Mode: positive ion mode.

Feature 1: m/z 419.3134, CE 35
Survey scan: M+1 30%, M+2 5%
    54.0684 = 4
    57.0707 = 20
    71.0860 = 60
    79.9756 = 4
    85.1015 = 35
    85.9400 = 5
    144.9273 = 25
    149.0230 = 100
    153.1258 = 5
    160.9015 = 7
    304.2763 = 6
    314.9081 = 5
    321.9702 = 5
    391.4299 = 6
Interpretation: C26H43O4+; most likely C26H42O4 as [M+H]+. No structure assigned. Confidence 0.95. Retention 20.1 min.
Possible structures for C26H42O4 [M+H]+ (probability): 0.30 Diisononyl phthalate, CC(C)CCCCCCOC(=O)c1ccccc1C(=O)OCCCCCCC(C)C; 0.05 Bis(3,5,5-trimethylhexyl) phthalate, CC(CCOC(=O)c1ccccc1C(=O)OCCC(C)CC(C)(C)C)CC(C)(C)C; 0.03 bis(2,4-dimethylheptyl) benzene-1,2-dicarboxylate, CCCC(C)CC(C)COC(=O)c1ccccc1C(=O)OCC(C)CC(C)CCC; 0.62 other
Peaks: 149.0230 = C8H5O3+; 85.1015 = C6H13+; 71.0860 = C5H11+; 57.0707 = C4H9+

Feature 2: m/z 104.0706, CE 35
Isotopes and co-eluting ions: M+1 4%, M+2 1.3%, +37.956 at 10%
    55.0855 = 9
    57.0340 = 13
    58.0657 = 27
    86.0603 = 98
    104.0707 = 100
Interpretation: Tentatively 3-aminoisobutanoic acid, CC(CN)C(=O)O (C4H9NO2, [M+H]+). Confidence 0.62. Retention 20.2 min.
Possible structures for C4H9NO2 [M+H]+ (probability): 0.62 3-aminoisobutanoic acid, CC(CN)C(=O)O; 0.38 other
Peaks: 104.0707 = precursor; 86.0603 = C4H8NO+ (H2O lost); 58.0657 = C3H8N+ (CH2O2 lost); 57.0340 = C3H5O+ (CH5NO lost)

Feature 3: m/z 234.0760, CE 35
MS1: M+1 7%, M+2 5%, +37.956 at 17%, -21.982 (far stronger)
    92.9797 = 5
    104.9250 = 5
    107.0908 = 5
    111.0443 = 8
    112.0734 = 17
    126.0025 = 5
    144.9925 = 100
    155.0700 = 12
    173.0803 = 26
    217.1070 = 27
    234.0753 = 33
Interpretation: Tentatively C[N+](C)(CCO)CCCS(=O)(=O)[O-] (C7H17NO4S, [M+Na]+). Confidence 0.59. Retention 20.8 min.
Possible structures for C7H17NO4S [M+Na]+ (probability): 0.59 C[N+](C)(CCO)CCCS(=O)(=O)[O-]; 0.41 other
Peaks: 234.0753 = precursor; 144.9925 = C3H6NaO3S+ (C4H11NO lost); 112.0734 = C4H11NNaO+; 111.0443 = C6H7O2+

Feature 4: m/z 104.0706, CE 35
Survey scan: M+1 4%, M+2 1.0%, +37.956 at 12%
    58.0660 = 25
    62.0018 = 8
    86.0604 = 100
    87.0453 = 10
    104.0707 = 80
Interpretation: C4H10NO2+; most likely C4H9NO2 as [M+H]+. No structure assigned. Confidence 0.77. Retention 20.6 min.
Possible structures for C4H9NO2 [M+H]+ (probability): 0.27 gamma-Aminobutyric acid, NCCCC(=O)O; 0.05 HBA, CC(O)CC(N)=O; 0.68 other
Peaks: 104.0707 = precursor; 86.0604 = C4H8NO+ (H2O lost); 58.0660 = C3H8N+ (CH2O2 lost)

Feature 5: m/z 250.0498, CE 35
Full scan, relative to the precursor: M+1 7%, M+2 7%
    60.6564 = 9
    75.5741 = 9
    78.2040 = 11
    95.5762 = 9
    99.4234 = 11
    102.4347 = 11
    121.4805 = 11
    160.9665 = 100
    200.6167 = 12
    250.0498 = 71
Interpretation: Composition C7H17KNO4S+; not identified further. Another ion of the same compound would help confirm this. Confidence 0.96. Retention 20.6 min.
Peaks: 250.0498 = precursor; 160.9665 = C3H6KO3S+ (C4H11NO lost)

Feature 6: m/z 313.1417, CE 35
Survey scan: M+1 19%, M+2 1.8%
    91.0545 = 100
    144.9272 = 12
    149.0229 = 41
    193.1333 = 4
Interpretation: [M+H]+ of C19H20O4; probably Benzyl butyl phthalate, CCCCOC(=O)c1ccccc1C(=O)OCc1ccccc1 or a near isomer. Confidence 0.86. Retention 20.8 min.
Possible structures for C19H20O4 [M+H]+ (probability): 0.86 Benzyl butyl phthalate, CCCCOC(=O)c1ccccc1C(=O)OCc1ccccc1; 0.14 other
Peaks: 149.0229 = C8H5O3+; 91.0545 = C7H7+

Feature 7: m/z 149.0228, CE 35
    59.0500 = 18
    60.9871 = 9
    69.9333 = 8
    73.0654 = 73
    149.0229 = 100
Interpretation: Composition C8H5O3+; not identified further. A better scan would help confirm this. The spectrum may be mixed. Retention 20.2 min.

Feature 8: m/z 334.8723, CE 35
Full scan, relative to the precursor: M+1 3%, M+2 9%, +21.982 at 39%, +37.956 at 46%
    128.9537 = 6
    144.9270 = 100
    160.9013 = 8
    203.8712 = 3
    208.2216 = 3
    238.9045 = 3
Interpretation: Likely inorganic or metal-containing ion. Confidence 0.80. Retention 20.0 min.

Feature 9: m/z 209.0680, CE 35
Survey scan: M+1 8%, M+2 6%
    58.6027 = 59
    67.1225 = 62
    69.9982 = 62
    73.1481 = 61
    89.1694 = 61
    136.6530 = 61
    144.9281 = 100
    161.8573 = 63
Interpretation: Composition C8H14KN2O2+; not identified further. Another ion of the same compound would help confirm this. Some main peaks are unassigned, so the spectrum may be mixed. Retention 20.5 min.

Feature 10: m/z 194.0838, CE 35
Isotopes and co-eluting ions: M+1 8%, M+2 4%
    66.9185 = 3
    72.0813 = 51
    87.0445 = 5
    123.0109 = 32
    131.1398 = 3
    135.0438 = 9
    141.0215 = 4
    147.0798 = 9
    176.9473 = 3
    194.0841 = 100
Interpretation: Ion formula probably C7H16NO3S+. Confidence 0.77. Retention 20.3 min.
Peaks: 194.0841 = precursor; 123.0109 = C3H7O3S+ (C4H9N lost); 87.0445 = C4H7O2+; 72.0813 = C4H10N+

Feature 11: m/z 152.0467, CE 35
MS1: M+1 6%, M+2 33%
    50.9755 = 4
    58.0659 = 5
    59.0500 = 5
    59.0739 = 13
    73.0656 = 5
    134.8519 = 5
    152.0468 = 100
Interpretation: Ion formula probably C6H11KNO+. Another ion of the same compound would help confirm this. Confidence 0.89. Retention 20.3 min.
Peaks: 152.0468 = precursor; 73.0656 = C4H9O+ (C2H2KN lost); 59.0500 = C3H7O+ (C3H4KN lost); 58.0659 = C3H8N+ (C3H3KO lost)

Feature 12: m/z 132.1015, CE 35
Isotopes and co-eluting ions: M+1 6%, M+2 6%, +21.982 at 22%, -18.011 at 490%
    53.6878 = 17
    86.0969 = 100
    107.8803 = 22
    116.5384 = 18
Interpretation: C6H14NO2+; most likely C6H13NO2 as [M+H]+. No structure assigned. A better scan would help confirm this. Confidence 0.93. Retention 20.1 min.
Possible structures for C6H13NO2 [M+H]+ (probability): 0.45 Leucine, CC(C)CC(N)C(=O)O; 0.06 Isoleucine, CCC(C)C(N)C(=O)O; 0.49 other
Peaks: 86.0969 = C5H12N+ (CH2O2 lost)

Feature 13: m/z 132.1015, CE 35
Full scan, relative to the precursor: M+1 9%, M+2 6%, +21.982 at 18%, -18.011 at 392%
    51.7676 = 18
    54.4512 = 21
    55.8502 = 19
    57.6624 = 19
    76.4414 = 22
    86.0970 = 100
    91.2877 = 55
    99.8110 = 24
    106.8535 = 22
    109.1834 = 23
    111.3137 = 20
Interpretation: Composition C6H14NO2+; not identified further. A better scan would help confirm this. Some main peaks are unassigned, so the spectrum may be mixed. Retention 20.5 min.

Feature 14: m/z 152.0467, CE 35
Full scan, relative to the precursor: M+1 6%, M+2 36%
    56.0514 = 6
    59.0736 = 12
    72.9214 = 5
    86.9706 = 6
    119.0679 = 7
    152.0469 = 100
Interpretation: Ion formula probably C6H11KNO+. Another ion of the same compound would help confirm this. Retention 20.8 min.

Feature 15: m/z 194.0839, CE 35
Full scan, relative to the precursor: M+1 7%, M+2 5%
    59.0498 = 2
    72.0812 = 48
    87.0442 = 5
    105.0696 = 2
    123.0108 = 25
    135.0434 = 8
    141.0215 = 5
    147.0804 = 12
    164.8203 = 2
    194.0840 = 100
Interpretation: Ion formula probably C7H16NO3S+. Confidence 0.77. Retention 20.7 min.
Peaks: 194.0840 = precursor; 123.0108 = C3H7O3S+ (C4H9N lost); 87.0442 = C4H7O2+; 72.0812 = C4H10N+; 59.0498 = C3H7O+

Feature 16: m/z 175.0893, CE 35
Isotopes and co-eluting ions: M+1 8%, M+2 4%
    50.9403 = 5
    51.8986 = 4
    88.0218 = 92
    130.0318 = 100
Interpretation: C7H15N2OS+; most likely C7H14N2OS as [M+H]+. No structure assigned. Confidence 0.76. Retention 20.0 min.
Possible structures for C7H14N2OS [M+H]+ (probability): 0.11 N,N-dimethylmorpholine-4-carbothioamide, CN(C)C(=S)N1CCOCC1; 0.89 other
Peaks: 130.0318 = C5H8NOS+ (C2H7N lost); 88.0218 = C3H6NS+ (C4H9NO lost)

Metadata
Sample origin: Mus musculus
MS platform: Thermo Q Exactive Orbitrap
Run details: genotype: Akita diabetic dam; health: diabetic pregnancy (hyperglycemic); material: maternal serum; time: embryonic day 12; treatment: 13C-glucose infusion of dam for 3 hours; chromatography: HILIC; SeQuant ZIC-HILIC (150 x 2.1mm,5um)
Dataset: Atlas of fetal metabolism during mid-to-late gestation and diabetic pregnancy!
